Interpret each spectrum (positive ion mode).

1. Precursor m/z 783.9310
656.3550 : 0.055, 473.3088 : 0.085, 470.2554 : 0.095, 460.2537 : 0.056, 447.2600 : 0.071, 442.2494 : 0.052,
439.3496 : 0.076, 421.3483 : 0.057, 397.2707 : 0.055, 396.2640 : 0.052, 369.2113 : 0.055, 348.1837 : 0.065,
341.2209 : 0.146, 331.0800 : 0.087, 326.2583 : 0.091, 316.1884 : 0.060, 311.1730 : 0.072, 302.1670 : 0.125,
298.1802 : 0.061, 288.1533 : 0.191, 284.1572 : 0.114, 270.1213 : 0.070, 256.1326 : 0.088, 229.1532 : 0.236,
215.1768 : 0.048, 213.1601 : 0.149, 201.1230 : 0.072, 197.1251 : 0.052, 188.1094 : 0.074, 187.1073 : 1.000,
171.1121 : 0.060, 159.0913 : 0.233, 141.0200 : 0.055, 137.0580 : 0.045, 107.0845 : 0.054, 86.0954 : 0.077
Low-mass fragments fit 107.0845 C8H11+, 86.0954 C5H12N+. RT = 252 s

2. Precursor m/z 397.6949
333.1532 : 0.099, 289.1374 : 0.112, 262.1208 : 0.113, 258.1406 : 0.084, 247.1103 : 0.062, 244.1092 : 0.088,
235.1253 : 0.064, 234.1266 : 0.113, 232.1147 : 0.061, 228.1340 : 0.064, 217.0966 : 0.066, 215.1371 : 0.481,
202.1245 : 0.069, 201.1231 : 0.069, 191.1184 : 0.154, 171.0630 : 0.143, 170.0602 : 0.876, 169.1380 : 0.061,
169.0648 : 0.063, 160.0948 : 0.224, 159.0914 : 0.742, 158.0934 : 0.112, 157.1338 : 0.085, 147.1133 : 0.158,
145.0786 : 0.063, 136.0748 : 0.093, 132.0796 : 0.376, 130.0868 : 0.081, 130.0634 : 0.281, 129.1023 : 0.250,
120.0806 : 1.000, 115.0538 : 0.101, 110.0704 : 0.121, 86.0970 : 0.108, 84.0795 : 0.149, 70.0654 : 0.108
Low-mass fragments fit 132.0796 C9H10N+, 129.1023 C6H13N2O+, 120.0806 C8H10N+, 115.0538 C9H7+, 110.0704 C5H8N3+, 84.0795 C5H10N+, 70.0654 C4H8N+. RT = 171 s

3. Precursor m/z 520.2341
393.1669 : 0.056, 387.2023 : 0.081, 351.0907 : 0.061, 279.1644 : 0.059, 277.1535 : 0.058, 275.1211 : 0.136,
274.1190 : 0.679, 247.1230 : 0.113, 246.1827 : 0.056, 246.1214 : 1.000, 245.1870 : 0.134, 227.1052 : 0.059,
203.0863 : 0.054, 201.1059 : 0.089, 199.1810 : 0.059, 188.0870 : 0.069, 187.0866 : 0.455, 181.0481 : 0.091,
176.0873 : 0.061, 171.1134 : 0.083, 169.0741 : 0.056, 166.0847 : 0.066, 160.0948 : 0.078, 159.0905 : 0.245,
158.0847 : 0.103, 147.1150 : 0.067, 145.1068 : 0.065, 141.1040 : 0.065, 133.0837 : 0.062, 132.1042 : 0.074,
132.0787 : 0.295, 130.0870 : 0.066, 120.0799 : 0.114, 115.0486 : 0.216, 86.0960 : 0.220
Low-mass fragments fit 159.0905 C10H11N2+, 145.1068 C5H13N4O+, 120.0799 C8H10N+, 86.0960 C5H12N+. RT = 236 s

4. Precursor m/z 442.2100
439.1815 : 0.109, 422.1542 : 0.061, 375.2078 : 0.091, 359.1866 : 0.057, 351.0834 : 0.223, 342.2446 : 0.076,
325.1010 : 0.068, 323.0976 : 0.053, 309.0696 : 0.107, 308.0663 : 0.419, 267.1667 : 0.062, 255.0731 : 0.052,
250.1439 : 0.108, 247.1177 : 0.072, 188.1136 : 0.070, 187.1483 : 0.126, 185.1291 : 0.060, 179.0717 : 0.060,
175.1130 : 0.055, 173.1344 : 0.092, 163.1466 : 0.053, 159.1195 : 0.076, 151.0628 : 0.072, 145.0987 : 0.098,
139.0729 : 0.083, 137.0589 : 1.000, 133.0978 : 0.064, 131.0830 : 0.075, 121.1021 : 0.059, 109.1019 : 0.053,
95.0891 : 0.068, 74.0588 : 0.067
Low-mass fragments fit 163.1466 C12H19+, 74.0588 C3H8NO+. RT = 279 s

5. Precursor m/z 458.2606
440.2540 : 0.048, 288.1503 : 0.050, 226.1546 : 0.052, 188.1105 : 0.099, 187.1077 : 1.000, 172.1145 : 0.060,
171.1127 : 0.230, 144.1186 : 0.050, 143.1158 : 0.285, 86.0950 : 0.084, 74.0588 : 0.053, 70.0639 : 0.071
Low-mass fragments fit 74.0588 C3H8NO+, 70.0639 C4H8N+. RT = 107 s

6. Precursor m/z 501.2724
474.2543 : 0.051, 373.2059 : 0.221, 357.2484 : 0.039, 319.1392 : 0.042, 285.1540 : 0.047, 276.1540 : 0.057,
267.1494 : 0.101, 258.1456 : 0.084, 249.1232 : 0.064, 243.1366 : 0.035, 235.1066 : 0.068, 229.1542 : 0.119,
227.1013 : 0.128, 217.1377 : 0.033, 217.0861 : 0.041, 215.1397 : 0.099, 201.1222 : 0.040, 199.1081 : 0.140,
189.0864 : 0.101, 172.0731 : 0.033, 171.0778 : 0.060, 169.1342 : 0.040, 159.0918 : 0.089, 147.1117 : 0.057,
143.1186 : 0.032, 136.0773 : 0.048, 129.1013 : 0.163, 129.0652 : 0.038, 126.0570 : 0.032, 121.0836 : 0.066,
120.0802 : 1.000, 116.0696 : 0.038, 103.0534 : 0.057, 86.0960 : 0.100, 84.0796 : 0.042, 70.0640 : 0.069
Low-mass fragments fit 147.1117 C6H15N2O2+, 120.0802 C8H10N+, 103.0534 C8H7+, 86.0960 C5H12N+, 70.0640 C4H8N+. RT = 202 s

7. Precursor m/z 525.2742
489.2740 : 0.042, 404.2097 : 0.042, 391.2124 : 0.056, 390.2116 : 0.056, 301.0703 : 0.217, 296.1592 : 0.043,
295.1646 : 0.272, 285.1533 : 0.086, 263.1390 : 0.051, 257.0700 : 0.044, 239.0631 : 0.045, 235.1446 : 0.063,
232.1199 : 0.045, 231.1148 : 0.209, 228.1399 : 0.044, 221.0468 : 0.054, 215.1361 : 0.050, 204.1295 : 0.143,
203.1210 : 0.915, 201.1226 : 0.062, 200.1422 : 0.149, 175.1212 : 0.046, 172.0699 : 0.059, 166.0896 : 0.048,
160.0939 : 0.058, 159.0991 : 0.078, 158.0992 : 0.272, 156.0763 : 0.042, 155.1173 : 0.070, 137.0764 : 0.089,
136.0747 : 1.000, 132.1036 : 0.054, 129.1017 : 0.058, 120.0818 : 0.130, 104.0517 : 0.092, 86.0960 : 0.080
Best ion formula, uncertain: C25H41N4O6S+. RT = 210 s.
Possible structures for C25H40N4O6S [M+H]+ (probability): CSCCC(N)C(=O)NC(C(=O)NC(Cc1ccc(O)cc1)C(=O)NC(CC(C)C)C(=O)O)C(C)C (in silico): 0.05; CCC(C)C(NC(=O)C(Cc1ccc(O)cc1)NC(=O)C(NC(=O)C(N)CCSC)C(C)C)C(=O)O (in silico): 0.05; something else: 0.90
Fragment ions: 86.0960 C5H12N+; 104.0517 C4H10NS+; 129.1017 C6H13N2O+; 136.0747 C8H10NO+; 155.1173 C8H15N2O+; 156.0763 C6H10N3O2+; 158.0992 C8H16NS+; 166.0896 C6H16NO2S+; 172.0699 C6H10N3O3+; 175.1212 C11H15N2+; 200.1422 C14H18N+; 201.1226 C9H17N2O3+; 203.1210 C9H19N2OS+; 228.1399 C12H22NOS+; 239.0631 C14H11N2S+; 263.1390 C14H19N2O3+; 295.1646 C15H23N2O4+; 296.1592 C14H22N3O4+; 301.0703 C11H15N3O5S+•; 404.2097 C19H34NO6S+

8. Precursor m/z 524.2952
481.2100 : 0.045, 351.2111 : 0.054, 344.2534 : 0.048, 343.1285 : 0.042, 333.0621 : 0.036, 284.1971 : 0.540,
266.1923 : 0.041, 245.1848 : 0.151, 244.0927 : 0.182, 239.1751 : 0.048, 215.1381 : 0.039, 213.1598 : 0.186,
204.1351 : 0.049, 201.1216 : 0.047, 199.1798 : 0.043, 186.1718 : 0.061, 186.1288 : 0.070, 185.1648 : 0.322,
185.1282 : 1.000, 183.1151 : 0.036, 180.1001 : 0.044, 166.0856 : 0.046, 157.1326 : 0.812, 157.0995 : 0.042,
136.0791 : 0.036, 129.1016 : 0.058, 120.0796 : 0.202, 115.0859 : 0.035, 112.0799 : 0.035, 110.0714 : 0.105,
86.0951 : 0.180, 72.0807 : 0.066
Low-mass fragments fit 120.0796 C8H10N+, 86.0951 C5H12N+, 72.0807 C4H10N+. RT = 230 s

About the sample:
Organism: Mus musculus
Mass spectrometer: maXis
Sample metadata: sex: female; extract: 50% methanol; health: unhealthy (Salmonella infected); treatment: Salmonella infection; method: C18 reverse phase, positive ESI, Bruker maXis Impact; material: feces; time: day 11
Study: SEED - Mouse Fecal Samples
Tags: mouse, fecal, CMI, SEED
